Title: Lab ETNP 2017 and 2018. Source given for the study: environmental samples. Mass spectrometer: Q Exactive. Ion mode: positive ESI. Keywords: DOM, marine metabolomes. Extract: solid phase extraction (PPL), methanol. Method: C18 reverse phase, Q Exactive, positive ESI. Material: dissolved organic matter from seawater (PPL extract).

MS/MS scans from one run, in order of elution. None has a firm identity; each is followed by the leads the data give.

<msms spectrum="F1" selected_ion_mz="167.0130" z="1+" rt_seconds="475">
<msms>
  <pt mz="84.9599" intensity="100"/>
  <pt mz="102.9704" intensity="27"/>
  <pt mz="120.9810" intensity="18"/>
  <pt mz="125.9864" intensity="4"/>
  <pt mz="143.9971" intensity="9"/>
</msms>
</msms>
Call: Likely inorganic or metal-containing ion. Confidence 0.80.

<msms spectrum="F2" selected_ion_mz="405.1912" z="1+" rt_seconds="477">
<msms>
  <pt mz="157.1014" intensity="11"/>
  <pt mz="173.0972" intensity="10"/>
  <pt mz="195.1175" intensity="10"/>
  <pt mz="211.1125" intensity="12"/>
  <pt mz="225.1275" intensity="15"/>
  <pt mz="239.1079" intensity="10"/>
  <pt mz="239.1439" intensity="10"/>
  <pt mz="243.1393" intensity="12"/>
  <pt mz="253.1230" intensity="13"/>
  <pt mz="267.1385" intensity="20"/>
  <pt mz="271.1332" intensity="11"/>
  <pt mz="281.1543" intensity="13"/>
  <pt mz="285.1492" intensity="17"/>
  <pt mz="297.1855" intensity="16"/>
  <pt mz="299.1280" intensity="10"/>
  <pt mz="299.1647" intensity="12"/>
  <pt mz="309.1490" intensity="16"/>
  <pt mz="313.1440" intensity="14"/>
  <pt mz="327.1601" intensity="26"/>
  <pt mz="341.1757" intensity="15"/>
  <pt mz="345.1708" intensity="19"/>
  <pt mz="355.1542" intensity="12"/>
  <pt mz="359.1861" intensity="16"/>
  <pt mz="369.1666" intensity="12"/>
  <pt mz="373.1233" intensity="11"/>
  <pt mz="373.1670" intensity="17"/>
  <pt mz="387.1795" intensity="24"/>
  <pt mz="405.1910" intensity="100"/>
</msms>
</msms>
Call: Ion C22H29O7+, likely [M+H]+ of C22H28O7; structure open. Confidence 0.85.
Assigned peaks: 157.1014: C12H13+ | 173.0972: C12H13O+ | 195.1175: C15H15+ | 211.1125: C15H15O+ | 225.1275: C16H17O+ | 239.1079: C16H15O2+ | 239.1439: C17H19O+ | 243.1393: C16H19O2+ | 253.1230: C17H17O2+ | 267.1385: C18H19O2+ | 271.1332: C17H19O3+ | 281.1543: C19H21O2+ | 285.1492: C18H21O3+ | 297.1855: C20H25O2+ | 299.1280: C18H19O4+ | 299.1647: C19H23O3+ | 309.1490: C20H21O3+ | 313.1440: C19H21O4+ | 327.1601: C20H23O4+ | 341.1757: C21H25O4+ | 345.1708: C20H25O5+ | 355.1542: C21H23O5+ | 359.1861: C21H27O5+ | 387.1795: C22H27O6+ | 405.1910: precursor

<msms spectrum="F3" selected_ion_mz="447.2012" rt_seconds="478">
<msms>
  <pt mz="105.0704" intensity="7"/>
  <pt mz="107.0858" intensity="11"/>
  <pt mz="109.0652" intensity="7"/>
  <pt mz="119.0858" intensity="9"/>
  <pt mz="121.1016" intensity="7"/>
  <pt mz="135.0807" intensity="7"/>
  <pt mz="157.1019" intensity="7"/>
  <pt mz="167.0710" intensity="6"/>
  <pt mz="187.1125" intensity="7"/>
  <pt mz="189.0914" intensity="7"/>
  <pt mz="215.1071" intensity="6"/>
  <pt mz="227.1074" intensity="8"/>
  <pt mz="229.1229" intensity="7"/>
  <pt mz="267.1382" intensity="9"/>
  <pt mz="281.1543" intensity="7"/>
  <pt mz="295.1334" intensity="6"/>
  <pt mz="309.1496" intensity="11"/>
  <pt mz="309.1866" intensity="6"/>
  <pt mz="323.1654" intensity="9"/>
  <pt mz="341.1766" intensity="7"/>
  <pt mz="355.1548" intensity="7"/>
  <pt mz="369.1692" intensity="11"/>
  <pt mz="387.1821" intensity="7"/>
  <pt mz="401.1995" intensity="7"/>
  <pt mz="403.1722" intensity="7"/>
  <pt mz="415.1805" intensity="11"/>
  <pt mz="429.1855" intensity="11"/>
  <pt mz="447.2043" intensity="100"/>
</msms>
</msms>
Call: The ion is C24H31O8+. Confidence 0.92.
Assigned peaks: 105.0704: C8H9+ | 107.0858: C8H11+ | 109.0652: C7H9O+ | 119.0858: C9H11+ | 121.1016: C9H13+ | 135.0807: C9H11O+ | 157.1019: C12H13+ | 167.0710: C9H11O3+ | 187.1125: C13H15O+ | 189.0914: C12H13O2+ | 215.1071: C14H15O2+ | 227.1074: C15H15O2+ | 229.1229: C15H17O2+ | 267.1382: C18H19O2+ | 281.1543: C19H21O2+ | 295.1334: C19H19O3+ | 309.1496: C20H21O3+ | 323.1654: C21H23O3+ | 355.1548: C21H23O5+ | 369.1692: C22H25O5+ | 447.2043: precursor

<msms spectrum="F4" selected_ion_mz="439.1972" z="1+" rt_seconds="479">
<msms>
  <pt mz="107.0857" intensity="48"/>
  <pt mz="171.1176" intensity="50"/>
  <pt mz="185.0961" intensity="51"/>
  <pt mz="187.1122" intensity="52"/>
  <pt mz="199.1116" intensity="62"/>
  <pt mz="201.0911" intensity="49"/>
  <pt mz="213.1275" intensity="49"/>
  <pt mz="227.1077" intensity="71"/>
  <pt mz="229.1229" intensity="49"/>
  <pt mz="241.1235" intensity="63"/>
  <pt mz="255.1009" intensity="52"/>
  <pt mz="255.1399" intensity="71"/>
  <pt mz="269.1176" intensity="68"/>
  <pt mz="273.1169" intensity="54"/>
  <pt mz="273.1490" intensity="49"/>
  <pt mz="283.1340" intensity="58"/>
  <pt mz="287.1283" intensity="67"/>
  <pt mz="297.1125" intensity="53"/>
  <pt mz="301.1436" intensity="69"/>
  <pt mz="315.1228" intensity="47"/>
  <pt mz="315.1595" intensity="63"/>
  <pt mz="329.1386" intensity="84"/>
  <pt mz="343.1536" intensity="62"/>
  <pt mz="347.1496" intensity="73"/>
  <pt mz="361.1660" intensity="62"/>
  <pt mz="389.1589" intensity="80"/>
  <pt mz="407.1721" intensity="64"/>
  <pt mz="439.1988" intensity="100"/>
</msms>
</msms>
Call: Ion C22H31O9+, likely [M+H]+ of C22H30O9; structure open. Confidence 0.83.
Assigned peaks: 107.0857: C8H11+ | 171.1176: C13H15+ | 185.0961: C13H13O+ | 187.1122: C13H15O+ | 199.1116: C14H15O+ | 201.0911: C13H13O2+ | 213.1275: C15H17O+ | 227.1077: C15H15O2+ | 229.1229: C15H17O2+ | 241.1235: C16H17O2+ | 273.1490: C17H21O3+ | 287.1283: C17H19O4+ | 301.1436: C18H21O4+ | 315.1595: C19H23O4+ | 329.1386: C19H21O5+ | 343.1536: C20H23O5+ | 347.1496: C19H23O6+ | 361.1660: C20H25O6+ | 389.1589: C21H25O7+ | 439.1988: precursor

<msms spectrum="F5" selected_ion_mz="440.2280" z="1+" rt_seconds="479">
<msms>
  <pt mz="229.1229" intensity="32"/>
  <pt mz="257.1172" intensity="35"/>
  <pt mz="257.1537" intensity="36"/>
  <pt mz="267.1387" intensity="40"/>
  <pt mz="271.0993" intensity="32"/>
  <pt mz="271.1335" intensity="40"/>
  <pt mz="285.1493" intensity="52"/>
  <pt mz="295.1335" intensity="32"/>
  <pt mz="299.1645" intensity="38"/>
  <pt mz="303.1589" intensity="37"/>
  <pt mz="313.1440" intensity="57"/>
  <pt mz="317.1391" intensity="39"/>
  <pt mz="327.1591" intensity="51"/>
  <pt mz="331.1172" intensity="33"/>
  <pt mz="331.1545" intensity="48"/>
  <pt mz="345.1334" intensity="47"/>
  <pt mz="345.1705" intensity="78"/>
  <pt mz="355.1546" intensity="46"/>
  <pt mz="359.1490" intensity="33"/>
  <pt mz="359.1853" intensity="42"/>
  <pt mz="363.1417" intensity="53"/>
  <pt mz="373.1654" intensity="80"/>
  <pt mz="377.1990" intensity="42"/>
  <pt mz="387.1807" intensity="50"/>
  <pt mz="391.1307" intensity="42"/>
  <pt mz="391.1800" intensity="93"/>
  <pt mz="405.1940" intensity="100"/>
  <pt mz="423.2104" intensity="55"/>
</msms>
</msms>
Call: Ion C22H34NO8+, likely [M+NH4]+ of C22H30O8; structure open. Confidence 0.99.
Assigned peaks: 229.1229: C15H17O2+ | 257.1537: C17H21O2+ | 295.1335: C19H19O3+ | 299.1645: C19H23O3+ | 303.1589: C18H23O4+ | 313.1440: C19H21O4+ | 327.1591: C20H23O4+ | 331.1545: C19H23O5+ | 345.1334: C19H21O6+ | 345.1705: C20H25O5+ | 355.1546: C21H23O5+ | 359.1490: C20H23O6+ | 359.1853: C21H27O5+ | 373.1654: C21H25O6+ | 387.1807: C22H27O6+

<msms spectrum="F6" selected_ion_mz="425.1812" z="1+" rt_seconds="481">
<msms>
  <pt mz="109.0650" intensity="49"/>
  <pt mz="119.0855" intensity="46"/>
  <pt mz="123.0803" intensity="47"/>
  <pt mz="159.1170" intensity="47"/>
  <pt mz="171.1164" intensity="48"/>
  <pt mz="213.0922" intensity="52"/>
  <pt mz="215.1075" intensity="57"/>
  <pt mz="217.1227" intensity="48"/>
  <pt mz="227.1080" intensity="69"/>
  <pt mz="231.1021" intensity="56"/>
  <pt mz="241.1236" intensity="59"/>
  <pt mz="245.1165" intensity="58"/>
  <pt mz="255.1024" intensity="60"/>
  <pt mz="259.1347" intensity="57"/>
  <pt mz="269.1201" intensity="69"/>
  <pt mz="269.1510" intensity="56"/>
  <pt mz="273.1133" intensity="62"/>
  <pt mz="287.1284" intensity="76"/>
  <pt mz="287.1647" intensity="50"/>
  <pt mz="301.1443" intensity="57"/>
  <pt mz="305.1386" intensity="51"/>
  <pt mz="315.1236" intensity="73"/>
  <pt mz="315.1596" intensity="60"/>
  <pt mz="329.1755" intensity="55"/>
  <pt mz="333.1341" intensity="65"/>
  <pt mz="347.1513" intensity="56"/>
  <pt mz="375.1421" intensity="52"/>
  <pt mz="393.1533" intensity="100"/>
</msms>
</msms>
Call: The ion is C21H29O9+. Confidence 0.99.
Assigned peaks: 109.0650: C7H9O+ | 119.0855: C9H11+ | 123.0803: C8H11O+ | 159.1170: C12H15+ | 171.1164: C13H15+ | 213.0922: C14H13O2+ | 215.1075: C14H15O2+ | 217.1227: C14H17O2+ | 231.1021: C14H15O3+ | 241.1236: C16H17O2+ | 273.1133: C16H17O4+ | 287.1284: C17H19O4+ | 287.1647: C18H23O3+ | 301.1443: C18H21O4+ | 305.1386: C17H21O5+ | 315.1236: C18H19O5+ | 315.1596: C19H23O4+ | 329.1755: C20H25O4+ | 333.1341: C18H21O6+

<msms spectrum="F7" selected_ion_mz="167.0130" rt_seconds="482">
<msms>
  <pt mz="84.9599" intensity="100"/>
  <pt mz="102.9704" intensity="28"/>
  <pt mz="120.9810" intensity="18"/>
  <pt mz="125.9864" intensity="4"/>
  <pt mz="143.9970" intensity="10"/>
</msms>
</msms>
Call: Likely inorganic or metal-containing ion. Confidence 0.80.

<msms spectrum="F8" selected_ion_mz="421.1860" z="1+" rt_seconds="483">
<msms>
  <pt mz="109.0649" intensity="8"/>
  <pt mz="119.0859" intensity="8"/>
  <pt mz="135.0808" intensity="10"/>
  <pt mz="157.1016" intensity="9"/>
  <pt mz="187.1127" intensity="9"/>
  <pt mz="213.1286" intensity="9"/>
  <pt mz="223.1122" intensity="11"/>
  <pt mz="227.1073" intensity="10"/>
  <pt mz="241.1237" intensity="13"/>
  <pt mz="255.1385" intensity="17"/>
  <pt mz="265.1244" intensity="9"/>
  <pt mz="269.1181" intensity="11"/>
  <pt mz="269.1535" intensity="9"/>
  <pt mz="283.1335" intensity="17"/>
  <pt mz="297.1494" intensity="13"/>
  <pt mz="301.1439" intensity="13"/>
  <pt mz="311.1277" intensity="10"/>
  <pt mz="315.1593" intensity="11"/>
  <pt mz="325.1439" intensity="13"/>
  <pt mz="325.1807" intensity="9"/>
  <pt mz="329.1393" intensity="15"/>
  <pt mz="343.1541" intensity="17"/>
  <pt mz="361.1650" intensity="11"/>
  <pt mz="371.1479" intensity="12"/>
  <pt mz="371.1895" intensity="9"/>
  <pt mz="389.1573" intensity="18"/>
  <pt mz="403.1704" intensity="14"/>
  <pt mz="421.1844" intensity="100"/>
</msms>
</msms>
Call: Ion C22H29O8+, likely [M+H]+ of C22H28O8; structure open. Confidence 0.88.
Assigned peaks: 109.0649: C7H9O+ | 119.0859: C9H11+ | 135.0808: C9H11O+ | 157.1016: C12H13+ | 187.1127: C13H15O+ | 213.1286: C15H17O+ | 223.1122: C16H15O+ | 227.1073: C15H15O2+ | 255.1385: C17H19O2+ | 269.1181: C17H17O3+ | 269.1535: C18H21O2+ | 283.1335: C18H19O3+ | 297.1494: C19H21O3+ | 301.1439: C18H21O4+ | 311.1277: C19H19O4+ | 315.1593: C19H23O4+ | 325.1439: C20H21O4+ | 325.1807: C21H25O3+ | 329.1393: C19H21O5+ | 343.1541: C20H23O5+ | 361.1650: C20H25O6+ | 421.1844: precursor

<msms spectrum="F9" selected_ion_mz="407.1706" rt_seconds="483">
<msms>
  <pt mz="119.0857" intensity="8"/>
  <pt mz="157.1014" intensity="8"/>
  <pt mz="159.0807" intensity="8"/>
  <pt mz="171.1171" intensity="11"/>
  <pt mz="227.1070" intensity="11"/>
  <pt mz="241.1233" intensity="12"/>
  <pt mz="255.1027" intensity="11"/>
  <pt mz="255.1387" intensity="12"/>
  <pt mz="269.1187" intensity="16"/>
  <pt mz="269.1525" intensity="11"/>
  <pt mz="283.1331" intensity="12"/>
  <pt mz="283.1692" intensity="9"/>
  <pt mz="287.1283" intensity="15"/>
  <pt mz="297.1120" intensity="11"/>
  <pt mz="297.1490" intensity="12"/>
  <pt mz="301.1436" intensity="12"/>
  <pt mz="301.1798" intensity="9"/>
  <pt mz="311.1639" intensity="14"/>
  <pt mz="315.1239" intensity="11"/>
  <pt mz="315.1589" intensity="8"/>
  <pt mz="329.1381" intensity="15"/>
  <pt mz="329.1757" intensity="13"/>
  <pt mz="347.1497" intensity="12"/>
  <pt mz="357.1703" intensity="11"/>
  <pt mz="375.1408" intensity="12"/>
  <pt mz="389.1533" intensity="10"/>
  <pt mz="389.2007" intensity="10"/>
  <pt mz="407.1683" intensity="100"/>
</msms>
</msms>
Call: Ion C21H27O8+, likely [M+H]+ of C21H26O8; structure open. Confidence 0.87.
Assigned peaks: 119.0857: C9H11+ | 157.1014: C12H13+ | 159.0807: C11H11O+ | 171.1171: C13H15+ | 227.1070: C15H15O2+ | 241.1233: C16H17O2+ | 255.1027: C16H15O3+ | 255.1387: C17H19O2+ | 283.1331: C18H19O3+ | 283.1692: C19H23O2+ | 287.1283: C17H19O4+ | 297.1120: C18H17O4+ | 297.1490: C19H21O3+ | 301.1436: C18H21O4+ | 301.1798: C19H25O3+ | 311.1639: C20H23O3+ | 315.1239: C18H19O5+ | 315.1589: C19H23O4+ | 329.1381: C19H21O5+ | 329.1757: C20H25O4+ | 347.1497: C19H23O6+ | 407.1683: precursor

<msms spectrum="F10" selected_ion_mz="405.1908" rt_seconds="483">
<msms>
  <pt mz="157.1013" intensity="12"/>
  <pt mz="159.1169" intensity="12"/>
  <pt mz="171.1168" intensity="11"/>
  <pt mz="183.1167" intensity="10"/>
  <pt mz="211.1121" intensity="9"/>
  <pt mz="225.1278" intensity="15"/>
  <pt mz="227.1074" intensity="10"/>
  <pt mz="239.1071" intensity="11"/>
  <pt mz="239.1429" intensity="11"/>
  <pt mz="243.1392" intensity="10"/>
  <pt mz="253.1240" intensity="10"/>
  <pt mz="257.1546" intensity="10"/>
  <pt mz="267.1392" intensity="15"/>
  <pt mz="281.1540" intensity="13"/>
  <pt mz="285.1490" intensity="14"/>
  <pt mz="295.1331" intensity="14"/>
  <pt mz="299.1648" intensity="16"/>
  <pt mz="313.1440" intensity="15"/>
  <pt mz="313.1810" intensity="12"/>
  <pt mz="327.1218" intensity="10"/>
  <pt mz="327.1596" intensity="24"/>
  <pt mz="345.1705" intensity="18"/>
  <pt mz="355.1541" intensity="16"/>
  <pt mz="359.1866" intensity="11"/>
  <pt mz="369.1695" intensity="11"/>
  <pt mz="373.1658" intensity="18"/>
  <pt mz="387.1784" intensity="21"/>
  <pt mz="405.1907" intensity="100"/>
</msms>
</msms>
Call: Ion C22H29O7+, likely [M+H]+ of C22H28O7; structure open. Confidence 0.85.
Assigned peaks: 157.1013: C12H13+ | 159.1169: C12H15+ | 171.1168: C13H15+ | 183.1167: C14H15+ | 211.1121: C15H15O+ | 225.1278: C16H17O+ | 227.1074: C15H15O2+ | 239.1071: C16H15O2+ | 239.1429: C17H19O+ | 243.1392: C16H19O2+ | 257.1546: C17H21O2+ | 267.1392: C18H19O2+ | 281.1540: C19H21O2+ | 285.1490: C18H21O3+ | 295.1331: C19H19O3+ | 299.1648: C19H23O3+ | 313.1440: C19H21O4+ | 313.1810: C20H25O3+ | 327.1596: C20H23O4+ | 345.1705: C20H25O5+ | 355.1541: C21H23O5+ | 359.1866: C21H27O5+ | 369.1695: C22H25O5+ | 373.1658: C21H25O6+ | 405.1907: precursor

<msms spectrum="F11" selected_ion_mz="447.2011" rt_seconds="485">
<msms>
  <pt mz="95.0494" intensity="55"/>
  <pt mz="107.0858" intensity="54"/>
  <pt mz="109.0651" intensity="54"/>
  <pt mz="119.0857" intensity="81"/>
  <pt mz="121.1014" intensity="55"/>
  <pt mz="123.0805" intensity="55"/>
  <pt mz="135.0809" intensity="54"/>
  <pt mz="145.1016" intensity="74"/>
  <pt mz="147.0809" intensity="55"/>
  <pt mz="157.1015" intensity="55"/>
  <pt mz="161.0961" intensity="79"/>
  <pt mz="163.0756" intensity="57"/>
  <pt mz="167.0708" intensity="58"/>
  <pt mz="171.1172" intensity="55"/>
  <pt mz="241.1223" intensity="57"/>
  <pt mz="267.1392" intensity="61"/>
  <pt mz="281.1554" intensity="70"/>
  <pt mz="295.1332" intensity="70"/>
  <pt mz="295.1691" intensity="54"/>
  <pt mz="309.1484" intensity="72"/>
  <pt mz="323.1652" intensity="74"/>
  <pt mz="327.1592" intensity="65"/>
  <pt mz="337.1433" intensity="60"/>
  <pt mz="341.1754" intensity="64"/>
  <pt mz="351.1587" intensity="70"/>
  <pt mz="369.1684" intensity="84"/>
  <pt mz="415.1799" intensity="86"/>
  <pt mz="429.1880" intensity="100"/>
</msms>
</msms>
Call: Best ion formula, uncertain: C24H31O8+. Confidence 0.81.
Assigned peaks: 95.0494: C6H7O+ | 107.0858: C8H11+ | 109.0651: C7H9O+ | 119.0857: C9H11+ | 121.1014: C9H13+ | 123.0805: C8H11O+ | 135.0809: C9H11O+ | 145.1016: C11H13+ | 147.0809: C10H11O+ | 157.1015: C12H13+ | 161.0961: C11H13O+ | 163.0756: C10H11O2+ | 167.0708: C9H11O3+ | 171.1172: C13H15+ | 241.1223: C16H17O2+ | 267.1392: C18H19O2+ | 295.1332: C19H19O3+ | 295.1691: C20H23O2+ | 309.1484: C20H21O3+ | 323.1652: C21H23O3+ | 327.1592: C20H23O4+ | 337.1433: C21H21O4+ | 341.1754: C21H25O4+ | 351.1587: C22H23O4+

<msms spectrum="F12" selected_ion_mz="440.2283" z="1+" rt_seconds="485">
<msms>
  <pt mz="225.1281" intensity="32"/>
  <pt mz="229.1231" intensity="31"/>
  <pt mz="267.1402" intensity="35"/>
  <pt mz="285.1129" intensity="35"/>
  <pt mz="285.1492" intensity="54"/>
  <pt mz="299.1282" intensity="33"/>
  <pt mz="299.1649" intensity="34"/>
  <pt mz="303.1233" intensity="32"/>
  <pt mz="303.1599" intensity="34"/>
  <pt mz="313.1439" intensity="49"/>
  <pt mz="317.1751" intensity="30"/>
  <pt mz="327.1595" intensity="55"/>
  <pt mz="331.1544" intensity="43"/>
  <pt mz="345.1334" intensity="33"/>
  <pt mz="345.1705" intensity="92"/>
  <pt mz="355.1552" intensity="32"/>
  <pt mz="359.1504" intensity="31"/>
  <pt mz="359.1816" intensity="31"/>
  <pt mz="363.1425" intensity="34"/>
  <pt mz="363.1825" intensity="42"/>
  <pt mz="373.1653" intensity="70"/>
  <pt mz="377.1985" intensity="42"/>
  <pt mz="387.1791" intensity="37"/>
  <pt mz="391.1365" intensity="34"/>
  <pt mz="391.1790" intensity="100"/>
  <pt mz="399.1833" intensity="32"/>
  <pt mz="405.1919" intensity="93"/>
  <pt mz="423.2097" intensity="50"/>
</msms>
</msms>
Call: Ion C22H34NO8+, likely [M+NH4]+ of C22H30O8; structure open. Confidence 0.98.
Assigned peaks: 225.1281: C16H17O+ | 229.1231: C15H17O2+ | 299.1649: C19H23O3+ | 303.1599: C18H23O4+ | 313.1439: C19H21O4+ | 317.1751: C19H25O4+ | 327.1595: C20H23O4+ | 331.1544: C19H23O5+ | 345.1334: C19H21O6+ | 345.1705: C20H25O5+ | 355.1552: C21H23O5+ | 359.1504: C20H23O6+ | 373.1653: C21H25O6+ | 405.1919: C22H29O7+

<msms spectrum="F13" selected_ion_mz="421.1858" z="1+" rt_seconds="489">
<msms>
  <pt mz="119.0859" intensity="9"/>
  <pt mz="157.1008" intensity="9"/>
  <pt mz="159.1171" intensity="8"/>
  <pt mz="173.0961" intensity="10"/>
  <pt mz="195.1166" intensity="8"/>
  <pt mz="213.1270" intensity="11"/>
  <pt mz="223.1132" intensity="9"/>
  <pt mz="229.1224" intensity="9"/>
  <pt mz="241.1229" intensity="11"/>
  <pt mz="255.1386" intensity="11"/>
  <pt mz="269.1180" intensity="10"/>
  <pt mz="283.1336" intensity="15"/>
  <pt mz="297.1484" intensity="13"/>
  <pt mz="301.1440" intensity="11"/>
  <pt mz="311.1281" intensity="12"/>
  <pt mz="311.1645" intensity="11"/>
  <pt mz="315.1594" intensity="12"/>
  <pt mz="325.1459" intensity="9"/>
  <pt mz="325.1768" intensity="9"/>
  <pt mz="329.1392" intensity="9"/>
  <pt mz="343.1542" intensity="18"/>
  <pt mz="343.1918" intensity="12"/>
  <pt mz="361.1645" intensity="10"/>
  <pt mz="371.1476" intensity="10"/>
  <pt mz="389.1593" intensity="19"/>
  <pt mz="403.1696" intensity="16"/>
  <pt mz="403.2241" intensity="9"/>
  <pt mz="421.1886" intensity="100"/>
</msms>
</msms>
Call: Ion C22H29O8+, likely [M+H]+ of C22H28O8; structure open. Confidence 0.87.
Assigned peaks: 119.0859: C9H11+ | 157.1008: C12H13+ | 159.1171: C12H15+ | 173.0961: C12H13O+ | 195.1166: C15H15+ | 213.1270: C15H17O+ | 229.1224: C15H17O2+ | 241.1229: C16H17O2+ | 255.1386: C17H19O2+ | 269.1180: C17H17O3+ | 283.1336: C18H19O3+ | 297.1484: C19H21O3+ | 301.1440: C18H21O4+ | 311.1281: C19H19O4+ | 311.1645: C20H23O3+ | 315.1594: C19H23O4+ | 329.1392: C19H21O5+ | 343.1542: C20H23O5+ | 343.1918: C21H27O4+ | 361.1645: C20H25O6+ | 389.1593: C21H25O7+ | 421.1886: precursor

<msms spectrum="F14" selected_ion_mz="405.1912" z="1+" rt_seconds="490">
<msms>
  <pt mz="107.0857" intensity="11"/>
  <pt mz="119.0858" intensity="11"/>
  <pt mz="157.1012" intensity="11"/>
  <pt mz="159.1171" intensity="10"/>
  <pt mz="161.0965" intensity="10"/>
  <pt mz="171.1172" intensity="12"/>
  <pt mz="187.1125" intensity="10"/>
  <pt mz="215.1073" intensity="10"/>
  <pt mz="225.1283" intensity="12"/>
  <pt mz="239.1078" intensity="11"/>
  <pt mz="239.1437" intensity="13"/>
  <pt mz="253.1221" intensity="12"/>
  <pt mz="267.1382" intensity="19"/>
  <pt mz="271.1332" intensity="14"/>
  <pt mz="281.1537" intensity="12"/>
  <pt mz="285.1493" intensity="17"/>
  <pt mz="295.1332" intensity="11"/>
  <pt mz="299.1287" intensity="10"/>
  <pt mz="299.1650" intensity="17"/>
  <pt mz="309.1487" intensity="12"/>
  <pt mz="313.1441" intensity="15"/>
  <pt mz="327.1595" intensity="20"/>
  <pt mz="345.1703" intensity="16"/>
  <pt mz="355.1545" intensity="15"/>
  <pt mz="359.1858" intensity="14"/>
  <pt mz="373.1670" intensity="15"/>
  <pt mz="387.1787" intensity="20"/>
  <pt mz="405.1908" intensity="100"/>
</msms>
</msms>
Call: The ion is C22H29O7+. Confidence 1.00.
Assigned peaks: 107.0857: C8H11+ | 119.0858: C9H11+ | 157.1012: C12H13+ | 159.1171: C12H15+ | 161.0965: C11H13O+ | 171.1172: C13H15+ | 187.1125: C13H15O+ | 215.1073: C14H15O2+ | 225.1283: C16H17O+ | 239.1078: C16H15O2+ | 239.1437: C17H19O+ | 253.1221: C17H17O2+ | 267.1382: C18H19O2+ | 271.1332: C17H19O3+ | 281.1537: C19H21O2+ | 285.1493: C18H21O3+ | 295.1332: C19H19O3+ | 299.1287: C18H19O4+ | 299.1650: C19H23O3+ | 309.1487: C20H21O3+ | 313.1441: C19H21O4+ | 327.1595: C20H23O4+ | 345.1703: C20H25O5+ | 355.1545: C21H23O5+ | 359.1858: C21H27O5+ | 405.1908: precursor

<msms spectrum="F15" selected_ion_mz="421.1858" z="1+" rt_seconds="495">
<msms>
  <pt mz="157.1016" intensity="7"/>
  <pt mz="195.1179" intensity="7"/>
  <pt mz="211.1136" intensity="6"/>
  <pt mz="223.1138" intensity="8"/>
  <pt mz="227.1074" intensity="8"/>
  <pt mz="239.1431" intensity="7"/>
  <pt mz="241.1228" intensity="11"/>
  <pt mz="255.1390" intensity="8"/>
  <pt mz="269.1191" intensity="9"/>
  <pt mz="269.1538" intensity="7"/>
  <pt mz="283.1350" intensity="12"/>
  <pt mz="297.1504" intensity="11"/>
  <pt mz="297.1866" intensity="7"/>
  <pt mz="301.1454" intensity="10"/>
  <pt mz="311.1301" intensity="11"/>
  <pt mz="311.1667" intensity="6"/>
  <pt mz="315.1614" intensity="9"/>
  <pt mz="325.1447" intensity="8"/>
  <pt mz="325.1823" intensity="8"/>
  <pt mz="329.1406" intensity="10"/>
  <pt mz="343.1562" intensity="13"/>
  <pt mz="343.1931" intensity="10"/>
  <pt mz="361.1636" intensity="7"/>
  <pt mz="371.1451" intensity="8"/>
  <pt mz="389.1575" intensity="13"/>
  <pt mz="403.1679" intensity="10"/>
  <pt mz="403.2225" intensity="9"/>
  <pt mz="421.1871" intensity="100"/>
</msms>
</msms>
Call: The ion is C22H29O8+. A better scan would help confirm this.
